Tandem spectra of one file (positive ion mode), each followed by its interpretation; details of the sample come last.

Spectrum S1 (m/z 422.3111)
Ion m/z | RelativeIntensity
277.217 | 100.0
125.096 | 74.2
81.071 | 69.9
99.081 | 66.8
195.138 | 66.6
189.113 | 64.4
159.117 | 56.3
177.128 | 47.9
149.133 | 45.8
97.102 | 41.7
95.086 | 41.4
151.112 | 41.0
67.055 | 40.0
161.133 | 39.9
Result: Likely the lipid MG 18:1;O3 (C21H40O7, [M+NH4]+). RT 749 s.
Peak formulas, by exact mass: m/z 67.055 C5H7+; m/z 81.071 C6H9+; m/z 95.086 C7H11+; m/z 97.102 C7H13+; m/z 99.081 C6H11O+; m/z 125.096 C8H13O+; m/z 149.133 C11H17+; m/z 151.112 C10H15O+; m/z 159.117 C12H15+; m/z 161.133 C12H17+; m/z 177.128 C12H17O+; m/z 189.113 C9H17O4+; m/z 195.138 C12H19O2+; m/z 277.217 C18H29O2+ loss of C3H15NO5

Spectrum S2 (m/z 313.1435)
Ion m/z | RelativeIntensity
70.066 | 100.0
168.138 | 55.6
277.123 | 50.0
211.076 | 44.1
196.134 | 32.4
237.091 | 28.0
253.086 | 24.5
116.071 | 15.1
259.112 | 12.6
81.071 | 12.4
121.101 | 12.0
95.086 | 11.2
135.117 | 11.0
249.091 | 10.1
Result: Neutral losses: 2 H2O to 277.123, 3 H2O to 259.112. Fragments with one fitting formula: 135.117 C10H15+, 121.101 C9H13+, 116.071 C5H10NO2+, 95.086 C7H11+, 81.071 C6H9+, 70.066 C4H8N+. Often a marker: 70.066 (proline immonium); isomers are possible. Formula: undetermined. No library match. RT 750 s.

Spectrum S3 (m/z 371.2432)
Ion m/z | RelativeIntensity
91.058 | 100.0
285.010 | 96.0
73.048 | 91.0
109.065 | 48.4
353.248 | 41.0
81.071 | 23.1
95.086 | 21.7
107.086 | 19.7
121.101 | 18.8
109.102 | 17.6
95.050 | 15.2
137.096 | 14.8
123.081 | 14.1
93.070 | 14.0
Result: Tentative composition C20H35O6+. Another ion of the same compound would help confirm this. Much of the strong signal is not assigned to this ion. RT 751 s.

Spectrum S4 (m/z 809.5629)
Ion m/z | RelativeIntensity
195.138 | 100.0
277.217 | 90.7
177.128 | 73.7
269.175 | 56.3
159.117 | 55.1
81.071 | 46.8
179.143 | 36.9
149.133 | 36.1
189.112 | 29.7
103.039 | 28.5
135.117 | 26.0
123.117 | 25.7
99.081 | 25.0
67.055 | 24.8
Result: Tentatively the lipid MG 18:1;O3 (C21H40O7, [2M+H]+). Another ion of the same compound would help confirm this. RT 752 s.
Peak formulas, by exact mass: m/z 67.055 C5H7+; m/z 81.071 C6H9+; m/z 99.081 C6H11O+; m/z 103.039 C4H7O3+; m/z 123.117 C9H15+; m/z 135.117 C10H15+; m/z 149.133 C11H17+; m/z 159.117 C12H15+; m/z 177.128 C12H17O+; m/z 179.143 C12H19O+; m/z 189.112 C9H17O4+; m/z 195.138 C12H19O2+; m/z 269.175 C15H25O4+; m/z 277.217 C18H29O2+

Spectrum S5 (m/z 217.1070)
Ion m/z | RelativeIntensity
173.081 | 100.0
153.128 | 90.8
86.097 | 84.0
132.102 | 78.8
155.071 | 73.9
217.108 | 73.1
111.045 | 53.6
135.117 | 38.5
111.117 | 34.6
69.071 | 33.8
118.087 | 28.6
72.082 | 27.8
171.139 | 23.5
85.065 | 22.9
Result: Neutral losses: C5H8O4 to 85.065. Fragments with one fitting formula: 111.117 C8H15+, 111.045 C6H7O2+, 86.097 C5H12N+, 85.065 C5H9O+, 72.082 C4H10N+, 69.071 C5H9+. Often a marker: 86.097 (leucine or isoleucine immonium); isomers are possible. Formula: undetermined. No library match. RT 753 s.

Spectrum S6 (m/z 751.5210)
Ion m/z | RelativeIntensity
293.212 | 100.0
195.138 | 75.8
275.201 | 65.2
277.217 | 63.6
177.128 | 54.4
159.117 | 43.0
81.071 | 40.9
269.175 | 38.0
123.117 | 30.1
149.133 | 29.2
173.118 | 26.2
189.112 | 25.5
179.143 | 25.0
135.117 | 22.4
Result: Fragments with one fitting formula: 159.117 C12H15+, 149.133 C11H17+, 135.117 C10H15+, 123.117 C9H15+, 81.071 C6H9+. Formula candidates: C39H75O13+ (100% of fragment height). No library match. RT 753 s.

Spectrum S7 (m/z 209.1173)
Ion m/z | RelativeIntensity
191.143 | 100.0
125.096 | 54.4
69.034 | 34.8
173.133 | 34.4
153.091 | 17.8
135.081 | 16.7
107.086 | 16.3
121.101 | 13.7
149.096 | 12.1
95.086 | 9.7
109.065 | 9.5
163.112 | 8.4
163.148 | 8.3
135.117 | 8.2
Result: Ion formula C12H17O3+; adduct and structure open. RT 755 s.
Peak formulas, by exact mass: m/z 69.034 C4H5O+ loss of C8H12O2; m/z 95.086 C7H11+ loss of C5H6O3; m/z 107.086 C8H11+ loss of C4H6O3; m/z 109.065 C7H9O+ loss of C5H8O2; m/z 121.101 C9H13+ loss of C3H4O3; m/z 125.096 C8H13O+ loss of C4H4O2; m/z 135.081 C9H11O+ loss of C3H6O2; m/z 135.117 C10H15+ loss of C2H2O3; m/z 149.096 C10H13O+ loss of C2H4O2; m/z 153.091 C9H13O2+ loss of C3H4O; m/z 163.112 C11H15O+ loss of CH2O2

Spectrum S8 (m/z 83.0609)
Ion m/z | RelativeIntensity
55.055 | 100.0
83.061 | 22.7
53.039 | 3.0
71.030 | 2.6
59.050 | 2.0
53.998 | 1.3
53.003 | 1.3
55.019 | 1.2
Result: Ion C4H7N2+, likely [M+H]+ of C4H6N2; structure open. RT 757 s.

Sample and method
Organism: Mus musculus
Acquired on: Q-Exactive
Study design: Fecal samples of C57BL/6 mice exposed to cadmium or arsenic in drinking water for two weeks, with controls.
This injection: method: nanoLC Q-Exactive positive DDA; strain: C57BL/6; medium: drinking water; material: feces; time: 2 weeks exposure
Title: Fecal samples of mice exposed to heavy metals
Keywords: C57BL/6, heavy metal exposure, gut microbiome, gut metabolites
